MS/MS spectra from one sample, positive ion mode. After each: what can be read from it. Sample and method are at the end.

{"title": 1, "precursor_mz": 289.1176, "z": "1+", "m_z": [68.050, 111.055, 121.065, 133.065, 161.060, 210.092, 226.086, 228.102, 254.081, 289.118], "rel_int": [50, 72, 160, 108, 1000, 39, 33, 266, 275, 156], "ann": ["C4H6N+", "C5H7N2O+", "C8H9O+", "C9H9O+", "C10H9O2+", "", "", "C14H14NO2+", "C15H12NO3+", "C15H17N2O4+ (precursor)"]}
Assignment: Ion formula probably C15H17N2O4+. Confidence 0.65. tR 12.6 min.

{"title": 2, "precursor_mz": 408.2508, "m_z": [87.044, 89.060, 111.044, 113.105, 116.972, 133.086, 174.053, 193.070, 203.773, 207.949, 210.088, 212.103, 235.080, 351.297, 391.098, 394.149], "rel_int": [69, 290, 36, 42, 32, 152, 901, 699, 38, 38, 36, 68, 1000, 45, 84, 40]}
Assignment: Small ions: 89.060 C4H9O2+, 87.044 C4H7O2+. Possible markers: 89.060 (polyethylene glycol unit). tR 12.9 min.

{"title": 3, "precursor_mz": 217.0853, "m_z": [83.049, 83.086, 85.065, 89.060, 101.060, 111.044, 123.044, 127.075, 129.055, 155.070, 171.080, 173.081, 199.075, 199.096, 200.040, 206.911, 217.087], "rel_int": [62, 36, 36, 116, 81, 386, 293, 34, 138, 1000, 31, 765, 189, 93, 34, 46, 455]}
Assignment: Likely formula C13H12O3 ([M+H]+, ion C13H13O3+). tR 13.6 min.

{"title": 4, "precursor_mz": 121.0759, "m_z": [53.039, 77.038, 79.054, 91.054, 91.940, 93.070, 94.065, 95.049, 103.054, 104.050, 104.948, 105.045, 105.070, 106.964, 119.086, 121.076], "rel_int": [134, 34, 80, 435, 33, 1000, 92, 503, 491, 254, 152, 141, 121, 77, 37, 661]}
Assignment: Likely formula C7H8N2 ([M+H]+, ion C7H9N2+). tR 13.7 min.

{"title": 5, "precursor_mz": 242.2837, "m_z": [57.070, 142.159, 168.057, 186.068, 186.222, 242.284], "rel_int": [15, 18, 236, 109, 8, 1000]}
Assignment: Small ions: 142.159 C9H20N+, 57.070 C4H9+. tR 13.7 min.

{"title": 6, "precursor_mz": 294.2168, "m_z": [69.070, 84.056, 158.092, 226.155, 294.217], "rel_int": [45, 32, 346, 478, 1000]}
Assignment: Mass differences fit C5H8 to 226.155. Ranked ion formulas (unconfirmed): C16H28N3O2+, score 0.67. Under C16H28N3O2+: fragments: 226.155 C11H20N3O2+, 158.092 C6H12N3O2+, 84.056 C3H6N3+, 69.070 C5H9+. tR 14.4 min.

{"title": 7, "precursor_mz": 228.1014, "m_z": [92.050, 93.070, 100.112, 108.044, 111.044, 121.065, 122.068, 134.060, 182.048, 186.091, 196.064, 200.108, 210.091, 210.149, 212.112, 228.102], "rel_int": [12, 9, 11, 9, 9, 11, 23, 42, 15, 289, 258, 11, 40, 23, 10, 1000], "ann": ["C6H6N+", "", "", "", "", "", "", "C8H8NO+", "", "C12H12NO+", "", "", "C14H12NO+", "", "", "C14H14NO2+ (precursor)"]}
Assignment: Likely formula C14H13NO2 ([M+H]+, ion C14H14NO2+). Confidence 0.72. tR 14.7 min.

{"title": 8, "precursor_mz": 280.2376, "z": "1+", "m_z": [58.065, 60.056, 69.070, 84.081, 85.065, 107.049, 128.118, 144.113, 182.050, 196.181, 212.176, 234.081, 235.111, 262.076, 280.238], "rel_int": [26, 92, 78, 18, 27, 42, 39, 217, 14, 44, 430, 35, 29, 31, 1000], "ann": ["C3H8N+", "", "C5H9+", "C5H10N+", "C5H9O+", "C7H7O+", "C6H14N3+", "C6H14N3O+", "", "C11H22N3+", "C11H22N3O+", "", "", "", "C16H30N3O+ (precursor)"]}
Assignment: Likely formula C16H29N3O ([M+H]+, ion C16H30N3O+). Confidence 0.82. tR 14.8 min.

{"title": 9, "precursor_mz": 199.1802, "m_z": [57.070, 69.070, 71.049, 74.096, 81.070, 83.085, 85.065, 87.897, 93.070, 95.086, 99.044, 100.076, 106.964, 107.085, 111.044, 111.117, 115.050, 121.101, 123.117, 135.117, 139.075, 143.086, 152.969, 153.092, 157.065, 157.101, 163.112, 163.148, 168.078, 171.080, 171.116, 181.036, 181.086, 181.122, 181.141, 199.180], "rel_int": [40, 97, 40, 1000, 63, 88, 59, 35, 42, 38, 52, 268, 63, 72, 84, 63, 52, 131, 39, 87, 75, 71, 42, 46, 50, 229, 70, 75, 95, 51, 167, 51, 38, 95, 47, 615], "ann": ["C4H9+", "C5H9+", "C4H7O+", "C4H12N+", "C6H9+", "C6H11+", "C5H9O+", "", "C7H9+", "", "", "C5H10NO+", "", "C8H11+", "", "C8H15+", "", "C9H13+", "", "C10H15+", "", "", "", "", "", "", "", "", "", "", "", "", "", "", "", "C11H23N2O+ (precursor)"]}
Assignment: Likely formula C11H22N2O ([M+H]+, ion C11H23N2O+). Confidence 0.90. tR 14.9 min.
Possible structures for C11H22N2O [M+H]+ (probability): 3-cyclohexyl-1,1-diethylurea, CCN(CC)C(=O)NC1CCCCC1, p=0.26 | other, p=0.74

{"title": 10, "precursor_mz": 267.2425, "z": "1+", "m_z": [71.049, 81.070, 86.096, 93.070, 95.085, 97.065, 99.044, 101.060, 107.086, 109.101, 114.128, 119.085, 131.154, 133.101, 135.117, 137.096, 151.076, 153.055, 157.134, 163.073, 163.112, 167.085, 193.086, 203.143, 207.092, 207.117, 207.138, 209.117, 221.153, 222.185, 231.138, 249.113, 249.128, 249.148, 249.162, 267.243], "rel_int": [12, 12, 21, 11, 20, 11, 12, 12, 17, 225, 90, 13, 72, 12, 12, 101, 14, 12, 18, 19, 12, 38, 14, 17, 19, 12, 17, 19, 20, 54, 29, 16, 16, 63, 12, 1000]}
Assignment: Mass differences fit C2H7N to 222.185. Small ions: 157.134 C8H17N2O+, 135.117 C10H15+, 131.154 C7H19N2+, 114.128 C7H16N+, 109.101 C8H13+, 107.086 C8H11+, 95.085 C7H11+, 93.070 C7H9+, 86.096 C5H12N+, 81.070 C6H9+. Ranked ion formulas (unconfirmed): C16H31N2O+, score 0.41. tR 15.2 min.

{"title": 11, "precursor_mz": 280.2377, "m_z": [55.988, 60.056, 69.070, 82.004, 85.065, 88.058, 95.032, 101.123, 102.091, 111.092, 119.038, 128.118, 144.113, 156.063, 196.181, 200.089, 201.221, 212.176, 216.060, 219.987, 235.010, 252.069, 280.238], "rel_int": [12, 46, 170, 11, 21, 9, 11, 9, 110, 32, 11, 51, 99, 19, 39, 15, 10, 286, 13, 56, 161, 151, 1000], "ann": ["", "", "C5H9+", "", "C5H9O+", "", "", "", "C5H12NO+", "C6H11N2+", "", "C6H14N3+", "C6H14N3O+", "", "C11H22N3+", "", "", "C11H22N3O+", "", "", "", "", "C16H30N3O+ (precursor)"]}
Assignment: Ion formula probably C16H30N3O+. A better scan would help confirm this. Confidence 0.85. tR 15.5 min.

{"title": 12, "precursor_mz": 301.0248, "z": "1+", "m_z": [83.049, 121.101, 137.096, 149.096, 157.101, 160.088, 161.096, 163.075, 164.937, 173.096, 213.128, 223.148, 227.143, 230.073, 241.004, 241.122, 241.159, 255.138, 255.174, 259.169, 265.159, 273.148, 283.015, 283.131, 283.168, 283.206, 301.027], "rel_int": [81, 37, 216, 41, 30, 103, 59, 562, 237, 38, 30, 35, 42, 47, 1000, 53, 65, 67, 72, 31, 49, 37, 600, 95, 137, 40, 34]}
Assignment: Ion formula probably C13H16BrO3+. What was isolated is the M+2 isotope of that ion. tR 15.6 min.

{"title": 13, "precursor_mz": 299.0270, "m_z": [83.049, 135.044, 135.080, 137.096, 160.088, 162.939, 163.075, 171.081, 173.096, 181.086, 225.128, 239.007, 239.143, 253.158, 253.195, 257.153, 263.144, 271.169, 281.017, 281.117, 281.153, 281.190], "rel_int": [68, 36, 34, 172, 101, 231, 537, 34, 35, 51, 31, 1000, 65, 84, 47, 31, 31, 46, 604, 42, 89, 38], "ann": ["C5H7O+", "", "", "C9H13O+", "C11H12O+•", "C4H4BrO2+", "C10H11O2+", "", "", "C10H13O3+", "", "C11H12BrO+", "", "", "", "", "", "", "C13H14BrO2+", "", "", ""]}
Assignment: Likely formula C13H15BrO3 ([M+H]+, ion C13H16BrO3+). Confidence 0.81. tR 15.6 min.

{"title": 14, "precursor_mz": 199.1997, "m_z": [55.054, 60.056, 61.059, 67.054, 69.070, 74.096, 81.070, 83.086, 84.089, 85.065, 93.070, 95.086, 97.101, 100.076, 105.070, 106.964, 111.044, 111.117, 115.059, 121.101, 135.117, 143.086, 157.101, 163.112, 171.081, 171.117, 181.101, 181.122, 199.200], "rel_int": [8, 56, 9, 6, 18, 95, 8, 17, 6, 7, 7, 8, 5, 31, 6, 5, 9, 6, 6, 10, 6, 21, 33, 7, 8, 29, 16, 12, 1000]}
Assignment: Not annotated. tR 15.7 min.

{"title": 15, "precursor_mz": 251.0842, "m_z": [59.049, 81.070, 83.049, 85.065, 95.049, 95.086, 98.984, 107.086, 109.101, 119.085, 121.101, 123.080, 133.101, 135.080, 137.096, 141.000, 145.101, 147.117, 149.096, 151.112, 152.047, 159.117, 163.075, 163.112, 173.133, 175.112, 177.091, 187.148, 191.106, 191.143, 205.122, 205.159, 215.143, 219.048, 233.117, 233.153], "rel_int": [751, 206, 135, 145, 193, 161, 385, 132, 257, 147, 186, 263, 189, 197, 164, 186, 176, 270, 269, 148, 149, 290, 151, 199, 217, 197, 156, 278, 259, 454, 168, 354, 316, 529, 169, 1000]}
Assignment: Small ions: 159.117 C12H15+, 149.096 C10H13O+, 147.117 C11H15+, 145.101 C11H13+, 133.101 C10H13+, 121.101 C9H13+, 119.085 C9H11+, 109.101 C8H13+, 107.086 C8H11+, 95.086 C7H11+, 81.070 C6H9+, 59.049 C3H7O+. tR 15.8 min.

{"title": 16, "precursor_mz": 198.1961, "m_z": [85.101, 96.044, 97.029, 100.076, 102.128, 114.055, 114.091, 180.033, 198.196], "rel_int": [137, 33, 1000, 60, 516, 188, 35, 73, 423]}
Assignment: Small ions: 102.128 C6H16N+, 85.101 C6H13+. tR 15.9 min.

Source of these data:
Mass spectrometer: Q Exactive HF
Setting: river, Luxembourg monitoring
Method: LC-HRMS Q Exactive HF, positive mode
Material: river surface water
Extract: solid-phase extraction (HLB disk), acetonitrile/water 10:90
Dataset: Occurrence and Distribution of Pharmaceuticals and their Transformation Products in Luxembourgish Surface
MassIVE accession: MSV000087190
